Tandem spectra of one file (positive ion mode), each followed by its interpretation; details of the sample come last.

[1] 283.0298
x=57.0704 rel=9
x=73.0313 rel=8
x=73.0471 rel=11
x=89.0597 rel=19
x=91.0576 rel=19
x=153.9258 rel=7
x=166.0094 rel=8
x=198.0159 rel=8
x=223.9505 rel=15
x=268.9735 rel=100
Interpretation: Likely inorganic or metal-containing ion. This scan alone may not settle the call. Eluted at 46 s.

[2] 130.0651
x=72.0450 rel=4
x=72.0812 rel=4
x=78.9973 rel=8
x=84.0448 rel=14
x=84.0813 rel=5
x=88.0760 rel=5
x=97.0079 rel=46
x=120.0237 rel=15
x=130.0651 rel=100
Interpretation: Ion formula C9H8N+; adduct and structure open. Eluted at 50 s.

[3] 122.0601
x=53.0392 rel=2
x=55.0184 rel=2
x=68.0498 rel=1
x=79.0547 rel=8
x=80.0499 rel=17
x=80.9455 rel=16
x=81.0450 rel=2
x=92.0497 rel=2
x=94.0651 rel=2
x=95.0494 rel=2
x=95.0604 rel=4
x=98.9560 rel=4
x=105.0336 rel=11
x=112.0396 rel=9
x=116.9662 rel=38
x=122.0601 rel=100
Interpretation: Ion formula probably C7H8NO+. Eluted at 51 s.

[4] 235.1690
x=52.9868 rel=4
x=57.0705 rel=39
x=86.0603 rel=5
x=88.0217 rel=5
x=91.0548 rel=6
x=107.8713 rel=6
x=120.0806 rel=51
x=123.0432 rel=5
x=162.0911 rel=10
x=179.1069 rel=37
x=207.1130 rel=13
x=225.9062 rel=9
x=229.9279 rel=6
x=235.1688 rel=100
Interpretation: Neutral losses: C4H8 to 179.1069. By mass alone: 91.0548 C7H7+. Eluted at 52 s.

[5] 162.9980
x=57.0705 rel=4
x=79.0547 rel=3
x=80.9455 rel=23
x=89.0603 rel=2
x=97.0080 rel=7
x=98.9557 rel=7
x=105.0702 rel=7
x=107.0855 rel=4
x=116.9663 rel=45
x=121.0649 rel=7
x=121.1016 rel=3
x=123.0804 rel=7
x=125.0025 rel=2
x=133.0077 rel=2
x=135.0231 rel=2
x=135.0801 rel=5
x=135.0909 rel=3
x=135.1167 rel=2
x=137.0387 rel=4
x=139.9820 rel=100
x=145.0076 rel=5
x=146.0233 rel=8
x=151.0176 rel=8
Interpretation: Likely inorganic or metal-containing ion. Eluted at 52 s.

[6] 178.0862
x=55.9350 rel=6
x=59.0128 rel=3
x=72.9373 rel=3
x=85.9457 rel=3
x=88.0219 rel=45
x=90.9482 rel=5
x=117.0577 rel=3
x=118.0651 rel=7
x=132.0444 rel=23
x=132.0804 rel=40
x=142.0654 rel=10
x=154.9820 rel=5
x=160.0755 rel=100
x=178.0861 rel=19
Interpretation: Likely formula C10H11NO2 ([M+H]+, ion C10H12NO2+). Eluted at 55 s.
Chance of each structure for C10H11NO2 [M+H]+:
  3-(2-hydroxyethyl)-1,3-dihydroindol-2-one, O=C1Nc2ccccc2C1CCO (0.09)
  3-hydroxy-1,3,4,5-tetrahydro-1-benzazepin-2-one, O=C1Nc2ccccc2CCC1O (0.08)
  3a-Hydroxyfuroindoline, OC12CCOC1Nc1ccccc12 (0.04)
  CC1c2ccccc2NC(=O)C1O (in silico) (0.03)
  not listed (0.76)
Annotated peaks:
  178.0861 precursor
  160.0755 C10H10NO+ (H2O lost)
  142.0654 C10H8N+ (2 H2O lost)
  132.0804 C9H10N+ (CH2O2 lost)
  132.0444 C8H6NO+ (C2H6O lost)
  118.0651 C8H8N+ (C2H4O2 lost)

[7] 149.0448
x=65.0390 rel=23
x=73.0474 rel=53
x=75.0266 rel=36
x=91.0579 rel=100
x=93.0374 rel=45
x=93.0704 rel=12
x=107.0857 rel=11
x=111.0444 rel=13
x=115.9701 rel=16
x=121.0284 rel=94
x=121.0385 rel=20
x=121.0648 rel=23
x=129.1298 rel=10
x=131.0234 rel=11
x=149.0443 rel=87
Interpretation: By mass alone: 111.0444 C6H7O2+. Eluted at 58 s.

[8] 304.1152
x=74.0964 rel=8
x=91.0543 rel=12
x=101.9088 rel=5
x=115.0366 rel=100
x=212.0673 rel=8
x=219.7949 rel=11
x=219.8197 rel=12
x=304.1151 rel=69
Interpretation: Likely formula C14H19NO5 ([M+Na]+, ion C14H19NNaO5+). Eluted at 60 s.
Annotated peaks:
  304.1151 precursor
  115.0366 C3H8NaO3+
  91.0543 C7H7+
  74.0964 C4H12N+

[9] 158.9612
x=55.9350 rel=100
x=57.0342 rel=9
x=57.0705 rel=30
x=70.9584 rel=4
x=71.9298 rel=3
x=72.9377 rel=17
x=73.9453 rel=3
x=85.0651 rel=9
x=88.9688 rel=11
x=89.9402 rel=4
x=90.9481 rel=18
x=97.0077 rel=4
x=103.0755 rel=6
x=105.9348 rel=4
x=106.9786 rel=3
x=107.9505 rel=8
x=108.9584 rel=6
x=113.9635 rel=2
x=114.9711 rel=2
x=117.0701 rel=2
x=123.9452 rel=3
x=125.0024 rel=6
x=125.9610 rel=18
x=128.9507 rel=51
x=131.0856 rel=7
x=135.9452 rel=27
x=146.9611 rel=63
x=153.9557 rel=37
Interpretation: Likely inorganic or metal-containing ion. Eluted at 70 s.

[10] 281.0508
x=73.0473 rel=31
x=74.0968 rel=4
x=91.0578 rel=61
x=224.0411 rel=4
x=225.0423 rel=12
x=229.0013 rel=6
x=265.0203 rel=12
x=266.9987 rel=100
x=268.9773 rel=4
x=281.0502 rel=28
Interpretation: Likely siloxane background ion. Eluted at 72 s.

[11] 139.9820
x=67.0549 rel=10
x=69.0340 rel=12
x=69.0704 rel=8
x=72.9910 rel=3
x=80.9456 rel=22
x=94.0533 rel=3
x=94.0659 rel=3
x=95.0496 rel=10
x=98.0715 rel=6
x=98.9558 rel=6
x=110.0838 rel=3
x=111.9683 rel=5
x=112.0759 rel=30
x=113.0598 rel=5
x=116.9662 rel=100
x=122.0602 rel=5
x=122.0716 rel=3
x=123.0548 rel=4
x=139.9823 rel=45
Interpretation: Likely inorganic or metal-containing ion. This scan alone may not settle the call. Eluted at 76 s.

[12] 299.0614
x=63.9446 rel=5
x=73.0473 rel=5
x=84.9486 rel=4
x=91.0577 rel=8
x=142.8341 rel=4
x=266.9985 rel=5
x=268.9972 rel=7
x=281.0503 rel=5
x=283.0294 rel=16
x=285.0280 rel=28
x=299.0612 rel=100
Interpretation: Likely metal adduct ion. Eluted at 81 s.

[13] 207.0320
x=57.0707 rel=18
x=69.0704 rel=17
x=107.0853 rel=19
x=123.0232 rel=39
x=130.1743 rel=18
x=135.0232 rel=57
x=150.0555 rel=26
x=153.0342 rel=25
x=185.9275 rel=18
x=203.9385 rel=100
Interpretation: By mass alone: 69.0704 C5H9+. Eluted at 85 s.

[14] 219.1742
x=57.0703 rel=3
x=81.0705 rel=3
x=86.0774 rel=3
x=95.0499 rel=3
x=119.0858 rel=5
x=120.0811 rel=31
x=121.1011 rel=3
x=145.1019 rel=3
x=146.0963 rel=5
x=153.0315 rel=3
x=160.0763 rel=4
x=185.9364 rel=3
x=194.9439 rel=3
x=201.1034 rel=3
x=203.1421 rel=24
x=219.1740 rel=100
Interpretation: By mass alone: 146.0963 C10H12N+, 145.1019 C11H13+, 121.1011 C9H13+, 119.0858 C9H11+, 81.0705 C6H9+, 57.0703 C4H9+. Eluted at 87 s.

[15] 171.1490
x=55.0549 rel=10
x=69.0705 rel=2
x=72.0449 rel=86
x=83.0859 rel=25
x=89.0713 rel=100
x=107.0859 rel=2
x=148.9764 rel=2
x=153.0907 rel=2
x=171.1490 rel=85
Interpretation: Likely formula C9H18N2O ([M+H]+, ion C9H19N2O+). Eluted at 89 s.
Chance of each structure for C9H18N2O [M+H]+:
  3-Cyclohexyl-1,1-dimethylurea, CN(C)C(=O)NC1CCCCC1 (0.28)
  not listed (0.72)
Annotated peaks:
  171.1490 precursor
  89.0713 C3H9N2O+ (C6H10 lost)
  83.0859 C6H11+ (C3H8N2O lost)
  72.0449 C3H6NO+ (C6H13N lost)
  55.0549 C4H7+

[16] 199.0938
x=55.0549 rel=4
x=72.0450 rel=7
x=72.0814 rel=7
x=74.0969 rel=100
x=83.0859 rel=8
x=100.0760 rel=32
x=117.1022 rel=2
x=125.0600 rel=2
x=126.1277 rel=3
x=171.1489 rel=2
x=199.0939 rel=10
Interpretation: By mass alone: 83.0859 C6H11+. Eluted at 92 s.

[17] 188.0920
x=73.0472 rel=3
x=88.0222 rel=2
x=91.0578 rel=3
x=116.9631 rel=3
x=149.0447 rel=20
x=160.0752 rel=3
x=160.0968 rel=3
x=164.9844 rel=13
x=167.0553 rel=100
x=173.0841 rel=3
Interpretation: Likely siloxane background ion. Eluted at 95 s.

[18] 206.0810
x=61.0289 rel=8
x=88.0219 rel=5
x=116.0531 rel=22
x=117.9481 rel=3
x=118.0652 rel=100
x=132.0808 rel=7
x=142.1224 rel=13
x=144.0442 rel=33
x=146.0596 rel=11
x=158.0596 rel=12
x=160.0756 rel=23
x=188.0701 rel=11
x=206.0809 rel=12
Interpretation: Tentatively 1-(3-indolyl)-2R,3-dihydroxypropan-1-one, O=C(c1c[nH]c2ccccc12)C(O)CO (C11H11NO3, [M+H]+). Eluted at 96 s.
Chance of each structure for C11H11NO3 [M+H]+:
  1-(3-indolyl)-2R,3-dihydroxypropan-1-one, O=C(c1c[nH]c2ccccc12)C(O)CO (0.69)
  not listed (0.31)
Annotated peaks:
  206.0809 precursor
  188.0701 C11H10NO2+ (H2O lost)
  160.0756 C10H10NO+ (CH2O2 lost)
  158.0596 C10H8NO+ (CH4O2 lost)
  146.0596 C9H8NO+ (C2H4O2 lost)
  144.0442 C9H6NO+ (C2H6O2 lost)
  132.0808 C9H10N+ (C2H2O3 lost)
  118.0652 C8H8N+ (C3H4O3 lost)
  61.0289 C2H5O2+

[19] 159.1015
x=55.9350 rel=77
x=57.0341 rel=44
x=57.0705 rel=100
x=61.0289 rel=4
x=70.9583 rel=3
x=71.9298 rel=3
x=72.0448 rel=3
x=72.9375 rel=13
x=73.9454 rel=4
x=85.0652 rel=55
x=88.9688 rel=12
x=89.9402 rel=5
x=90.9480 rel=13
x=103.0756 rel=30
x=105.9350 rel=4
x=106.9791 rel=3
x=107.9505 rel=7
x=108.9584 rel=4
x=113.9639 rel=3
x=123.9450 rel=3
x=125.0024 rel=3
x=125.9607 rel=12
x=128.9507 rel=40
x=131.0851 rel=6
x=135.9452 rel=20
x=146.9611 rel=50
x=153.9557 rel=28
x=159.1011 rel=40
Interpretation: Ion formula probably C8H15O3+. Eluted at 96 s.

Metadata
Species: Streptomyces sp.
MS platform: Q Exactive HF
Data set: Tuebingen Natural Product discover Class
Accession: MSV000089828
